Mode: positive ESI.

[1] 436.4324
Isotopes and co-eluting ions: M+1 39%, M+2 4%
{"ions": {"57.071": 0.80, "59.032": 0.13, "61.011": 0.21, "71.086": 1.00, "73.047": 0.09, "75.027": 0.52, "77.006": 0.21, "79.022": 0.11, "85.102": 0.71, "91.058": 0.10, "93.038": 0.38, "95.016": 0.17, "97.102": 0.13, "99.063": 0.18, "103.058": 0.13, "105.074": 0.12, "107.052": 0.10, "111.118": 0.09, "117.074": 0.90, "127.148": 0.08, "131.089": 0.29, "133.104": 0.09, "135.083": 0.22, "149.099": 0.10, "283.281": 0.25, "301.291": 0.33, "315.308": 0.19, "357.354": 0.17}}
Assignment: By mass alone: 111.118 C8H15+, 97.102 C7H13+, 85.102 C6H13+, 71.086 C5H11+. No confident formula. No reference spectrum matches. Observed at 721 s. CE 30.

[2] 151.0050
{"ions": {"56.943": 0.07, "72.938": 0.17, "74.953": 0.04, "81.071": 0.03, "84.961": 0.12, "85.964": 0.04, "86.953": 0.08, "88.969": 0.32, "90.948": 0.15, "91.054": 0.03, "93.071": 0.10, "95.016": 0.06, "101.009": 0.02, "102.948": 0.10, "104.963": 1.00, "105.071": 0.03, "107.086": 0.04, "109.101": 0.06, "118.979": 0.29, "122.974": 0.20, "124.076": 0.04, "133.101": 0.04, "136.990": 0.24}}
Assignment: Reads as inorganic or metal-containing ion. (p = 0.80). Observed at 721 s. CE 30.

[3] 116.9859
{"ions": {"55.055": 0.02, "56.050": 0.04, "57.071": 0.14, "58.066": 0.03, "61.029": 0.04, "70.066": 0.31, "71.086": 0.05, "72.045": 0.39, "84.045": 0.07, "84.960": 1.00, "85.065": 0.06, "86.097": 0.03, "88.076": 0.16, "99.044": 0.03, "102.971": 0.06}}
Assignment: Neutral losses: CH4O to 84.960. No confident formula. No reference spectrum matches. Observed at 721 s. CE 30.

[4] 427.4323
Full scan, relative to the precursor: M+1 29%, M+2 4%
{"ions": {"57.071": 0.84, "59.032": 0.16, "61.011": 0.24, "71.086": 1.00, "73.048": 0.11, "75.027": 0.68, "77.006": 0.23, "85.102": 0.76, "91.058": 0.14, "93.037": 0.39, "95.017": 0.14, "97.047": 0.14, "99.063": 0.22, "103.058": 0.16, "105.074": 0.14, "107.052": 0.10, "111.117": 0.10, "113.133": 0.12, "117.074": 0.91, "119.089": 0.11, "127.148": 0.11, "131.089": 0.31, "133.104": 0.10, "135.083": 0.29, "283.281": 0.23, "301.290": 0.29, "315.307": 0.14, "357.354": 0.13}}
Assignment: By mass alone: 113.133 C8H17+, 111.117 C8H15+, 85.102 C6H13+, 71.086 C5H11+. No confident formula. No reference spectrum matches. Observed at 722 s. CE 30.

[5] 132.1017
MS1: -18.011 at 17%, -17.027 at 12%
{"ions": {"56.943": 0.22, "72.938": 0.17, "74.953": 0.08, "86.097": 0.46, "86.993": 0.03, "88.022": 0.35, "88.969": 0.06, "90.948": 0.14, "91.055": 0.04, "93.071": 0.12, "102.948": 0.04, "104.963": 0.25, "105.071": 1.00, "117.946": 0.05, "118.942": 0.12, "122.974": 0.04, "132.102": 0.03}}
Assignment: Composition C6H14NO2+; not identified further. Much of the strong signal is not assigned to this ion. Observed at 723 s. CE 30.

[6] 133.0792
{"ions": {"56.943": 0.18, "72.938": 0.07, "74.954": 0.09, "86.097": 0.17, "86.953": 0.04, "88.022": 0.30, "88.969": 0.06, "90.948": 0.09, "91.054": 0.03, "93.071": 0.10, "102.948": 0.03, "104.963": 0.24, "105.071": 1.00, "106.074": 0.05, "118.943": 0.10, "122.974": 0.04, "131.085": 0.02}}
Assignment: Tentative composition C5H13N2S+. Much of the strong signal is not assigned to this ion. Observed at 723 s. CE 30.

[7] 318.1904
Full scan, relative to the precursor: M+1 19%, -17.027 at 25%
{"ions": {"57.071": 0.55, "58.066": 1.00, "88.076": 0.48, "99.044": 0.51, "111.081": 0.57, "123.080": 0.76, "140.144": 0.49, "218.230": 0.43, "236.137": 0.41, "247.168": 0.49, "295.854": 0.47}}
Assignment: Tentative composition C15H28NO6+. (p = 0.51). Observed at 724 s. CE 30.
Peak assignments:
57.071 C4H9+
58.066 C3H8N+
88.076 C4H10NO+
99.044 C5H7O2+
111.081 C7H11O+
123.080 C8H11O+
140.144 C9H18N+

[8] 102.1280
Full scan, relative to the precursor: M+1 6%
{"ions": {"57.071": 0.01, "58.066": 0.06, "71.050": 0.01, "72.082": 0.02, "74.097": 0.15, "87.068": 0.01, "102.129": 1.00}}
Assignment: [M+H]+ of C6H15N, probably Triethylamine, CCN(CC)CC. (p = 0.78). Observed at 726 s. CE 30.
Ranked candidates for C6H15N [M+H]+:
Triethylamine, CCN(CC)CC: 78%
something else: 22%
Peak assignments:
57.071 C4H9+ (C2H7N lost)
58.066 C3H8N+ (C3H8 lost)
72.082 C4H10N+ (C2H6 lost)
74.097 C4H12N+ (C2H4 lost)
102.129 C6H16N+ (precursor)

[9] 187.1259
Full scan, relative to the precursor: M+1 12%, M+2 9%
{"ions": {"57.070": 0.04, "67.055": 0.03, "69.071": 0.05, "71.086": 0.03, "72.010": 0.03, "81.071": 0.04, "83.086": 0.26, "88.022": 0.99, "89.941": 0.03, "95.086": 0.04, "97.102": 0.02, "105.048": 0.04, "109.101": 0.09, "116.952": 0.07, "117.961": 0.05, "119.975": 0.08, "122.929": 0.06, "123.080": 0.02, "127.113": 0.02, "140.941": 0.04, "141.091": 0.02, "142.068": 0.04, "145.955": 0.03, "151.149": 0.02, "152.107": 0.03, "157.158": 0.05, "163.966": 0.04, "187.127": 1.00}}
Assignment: [M+H]+ of C9H18N2S; best candidate, uncertain: 3-cyclohexyl-1,1-dimethylthiourea, CN(C)C(=S)NC1CCCCC1. (p = 0.60). Observed at 726 s. CE 30.
Ranked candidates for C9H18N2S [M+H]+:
3-cyclohexyl-1,1-dimethylthiourea, CN(C)C(=S)NC1CCCCC1: 60%
something else: 40%
Peak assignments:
69.071 C5H9+
81.071 C6H9+
83.086 C6H11+
88.022 C3H6NS+ (C6H13N lost)
105.048 C3H9N2S+ (C6H10 lost)
109.101 C8H13+ (CH6N2S lost)
187.127 C9H19N2S+ (precursor)

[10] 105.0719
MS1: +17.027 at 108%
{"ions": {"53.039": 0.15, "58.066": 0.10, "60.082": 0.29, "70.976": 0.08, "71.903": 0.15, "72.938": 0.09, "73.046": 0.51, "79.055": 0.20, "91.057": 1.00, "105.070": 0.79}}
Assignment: Neutral losses: CH4O to 73.046. By mass alone: 79.055 C6H7+. No confident formula. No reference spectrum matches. Observed at 726 s. CE 30.

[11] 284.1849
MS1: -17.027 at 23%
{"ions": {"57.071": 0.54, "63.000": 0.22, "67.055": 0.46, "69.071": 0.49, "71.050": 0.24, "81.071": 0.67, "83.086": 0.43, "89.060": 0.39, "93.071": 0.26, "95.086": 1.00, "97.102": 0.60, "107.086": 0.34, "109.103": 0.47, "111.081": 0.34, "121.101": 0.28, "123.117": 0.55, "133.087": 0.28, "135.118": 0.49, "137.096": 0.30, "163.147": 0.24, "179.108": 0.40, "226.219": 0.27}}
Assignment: C15H26NO4+; most likely C15H22O4 as [M+NH4]+. No structure assigned. (p = 0.88). Observed at 727 s. CE 30.
Peak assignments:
57.071 C4H9+
67.055 C5H7+
69.071 C5H9+
81.071 C6H9+
83.086 C6H11+
93.071 C7H9+
95.086 C7H11+
97.102 C7H13+
107.086 C8H11+
109.103 C8H13+
111.081 C7H11O+
121.101 C9H13+
123.117 C9H15+
135.118 C10H15+
137.096 C9H13O+

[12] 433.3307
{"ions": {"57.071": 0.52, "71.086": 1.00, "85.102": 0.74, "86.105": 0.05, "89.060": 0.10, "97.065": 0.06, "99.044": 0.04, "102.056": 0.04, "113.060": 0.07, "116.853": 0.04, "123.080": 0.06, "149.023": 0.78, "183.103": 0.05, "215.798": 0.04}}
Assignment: C27H45O4+; most likely C27H44O4 as [M+H]+. No structure assigned. Likely class: Benzene and substituted derivatives. (p = 0.91). Observed at 727 s. CE 30.
Ranked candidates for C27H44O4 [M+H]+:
CC(C)CCCCCCCOC(=O)c1ccccc1C(=O)OCCCCCCC(C)C: 14%
2-O-decyl 1-O-nonyl benzene-1,2-dicarboxylate, CCCCCCCCCCOC(=O)c1ccccc1C(=O)OCCCCCCCCC: 9%
something else: 77%
Peak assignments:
57.071 C4H9+
71.086 C5H11+
85.102 C6H13+
97.065 C6H9O+
99.044 C5H7O2+
113.060 C6H9O2+
123.080 C8H11O+
149.023 C8H5O3+
183.103 C10H15O3+

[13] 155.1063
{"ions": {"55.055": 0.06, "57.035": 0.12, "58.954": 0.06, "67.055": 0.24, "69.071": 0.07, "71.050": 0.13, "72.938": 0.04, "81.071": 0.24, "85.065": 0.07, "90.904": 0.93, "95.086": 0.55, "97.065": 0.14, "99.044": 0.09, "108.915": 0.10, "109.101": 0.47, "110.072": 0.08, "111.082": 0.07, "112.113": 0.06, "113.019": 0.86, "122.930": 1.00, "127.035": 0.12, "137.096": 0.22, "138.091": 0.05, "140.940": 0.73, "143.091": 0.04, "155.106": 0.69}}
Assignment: C9H15O2+; most likely C9H14O2 as [M+H]+. No structure assigned. Much of the strong signal is not assigned to this ion. Observed at 727 s. CE 30.

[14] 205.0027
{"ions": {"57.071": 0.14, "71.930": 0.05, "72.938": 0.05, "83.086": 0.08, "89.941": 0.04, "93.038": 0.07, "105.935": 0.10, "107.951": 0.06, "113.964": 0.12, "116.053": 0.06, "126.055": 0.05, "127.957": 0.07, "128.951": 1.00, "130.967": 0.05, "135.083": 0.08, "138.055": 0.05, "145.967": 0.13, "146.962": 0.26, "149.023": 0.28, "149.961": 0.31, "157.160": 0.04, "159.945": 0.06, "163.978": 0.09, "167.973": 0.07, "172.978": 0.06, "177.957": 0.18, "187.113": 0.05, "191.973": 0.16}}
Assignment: Reads as inorganic or metal-containing ion. (p = 0.80). Observed at 727 s. CE 30.

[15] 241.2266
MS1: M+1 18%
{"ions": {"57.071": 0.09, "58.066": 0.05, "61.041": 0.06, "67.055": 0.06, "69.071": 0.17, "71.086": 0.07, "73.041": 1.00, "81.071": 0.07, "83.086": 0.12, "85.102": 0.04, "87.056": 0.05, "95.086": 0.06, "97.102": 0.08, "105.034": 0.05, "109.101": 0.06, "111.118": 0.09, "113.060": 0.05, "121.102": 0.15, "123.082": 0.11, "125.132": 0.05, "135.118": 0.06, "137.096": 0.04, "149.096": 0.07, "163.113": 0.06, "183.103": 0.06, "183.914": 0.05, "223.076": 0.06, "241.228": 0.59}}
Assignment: Tentative composition C14H29N2O+. (p = 0.89). Observed at 728 s. CE 30.
Peak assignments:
57.071 C4H9+
58.066 C3H8N+
67.055 C5H7+
69.071 C5H9+
71.086 C5H11+
73.041 C2H5N2O+
81.071 C6H9+
83.086 C6H11+
85.102 C6H13+
87.056 C3H7N2O+
95.086 C7H11+
97.102 C7H13+
109.101 C8H13+
111.118 C8H15+
121.102 C9H13+
123.082 C8H11O+
125.132 C9H17+
241.228 C14H29N2O+ (precursor)

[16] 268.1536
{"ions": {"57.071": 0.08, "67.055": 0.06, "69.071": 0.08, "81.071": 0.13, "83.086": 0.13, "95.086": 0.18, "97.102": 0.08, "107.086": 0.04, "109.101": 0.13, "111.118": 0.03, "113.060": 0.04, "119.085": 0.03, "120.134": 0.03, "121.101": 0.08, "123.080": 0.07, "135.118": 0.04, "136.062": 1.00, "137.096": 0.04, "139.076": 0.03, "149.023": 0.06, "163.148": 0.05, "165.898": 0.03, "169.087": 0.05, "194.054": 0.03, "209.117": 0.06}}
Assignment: Tentative composition C14H22NO4+. Much of the strong signal is not assigned to this ion. Observed at 728 s. CE 30.

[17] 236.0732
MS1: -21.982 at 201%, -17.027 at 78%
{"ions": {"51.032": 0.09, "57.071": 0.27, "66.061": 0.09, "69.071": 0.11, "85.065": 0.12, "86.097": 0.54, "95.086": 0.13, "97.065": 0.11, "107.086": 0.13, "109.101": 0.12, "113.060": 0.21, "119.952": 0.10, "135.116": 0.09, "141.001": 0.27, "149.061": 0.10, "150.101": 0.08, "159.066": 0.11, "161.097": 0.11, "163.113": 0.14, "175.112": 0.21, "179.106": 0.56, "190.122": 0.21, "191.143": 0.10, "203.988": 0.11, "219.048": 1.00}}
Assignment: [M+NH4]+ of C12H10O2S; best candidate, uncertain: Diphenylsulfone, O=S(=O)(c1ccccc1)c1ccccc1. (p = 0.53). Observed at 729 s. CE 30.
Ranked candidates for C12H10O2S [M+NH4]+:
Diphenylsulfone, O=S(=O)(c1ccccc1)c1ccccc1: 53%
something else: 47%
Peak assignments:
57.071 C4H9+
69.071 C5H9+
85.065 C5H9O+
95.086 C7H11+
97.065 C6H9O+
107.086 C8H11+
113.060 C6H9O2+
141.001 C6H5O2S+ (C6H9N lost)
149.061 C9H9O2+ (C3H5NS lost)
161.097 C11H13O+ (CHNOS lost)
219.048 C12H11O2S+ (NH3 lost)

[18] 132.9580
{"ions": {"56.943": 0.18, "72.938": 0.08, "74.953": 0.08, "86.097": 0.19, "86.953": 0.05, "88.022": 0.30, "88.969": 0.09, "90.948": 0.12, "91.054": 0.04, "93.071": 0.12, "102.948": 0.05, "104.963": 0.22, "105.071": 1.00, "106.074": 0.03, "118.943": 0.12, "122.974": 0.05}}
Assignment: Reads as inorganic or metal-containing ion. A better scan would help confirm this. (p = 0.78) The spectrum may be mixed. Observed at 730 s. CE 30.

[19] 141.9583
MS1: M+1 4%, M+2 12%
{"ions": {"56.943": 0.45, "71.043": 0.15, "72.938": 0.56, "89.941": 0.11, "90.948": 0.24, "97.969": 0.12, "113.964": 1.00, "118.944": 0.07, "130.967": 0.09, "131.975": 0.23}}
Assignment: Reads as inorganic or metal-containing ion. (p = 0.80). Observed at 731 s. CE 30.

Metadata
Sample origin: Homo sapiens
Instrument: Agilent 6545 QTOF
Preparation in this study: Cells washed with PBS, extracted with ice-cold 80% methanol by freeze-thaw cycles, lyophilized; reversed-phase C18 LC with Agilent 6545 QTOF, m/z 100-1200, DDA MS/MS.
Genotype: KDM2B knockdown (shKDM2B)
Material: breast cancer cells
Strain: MDA-MB-231
Extract: 80% methanol
Sample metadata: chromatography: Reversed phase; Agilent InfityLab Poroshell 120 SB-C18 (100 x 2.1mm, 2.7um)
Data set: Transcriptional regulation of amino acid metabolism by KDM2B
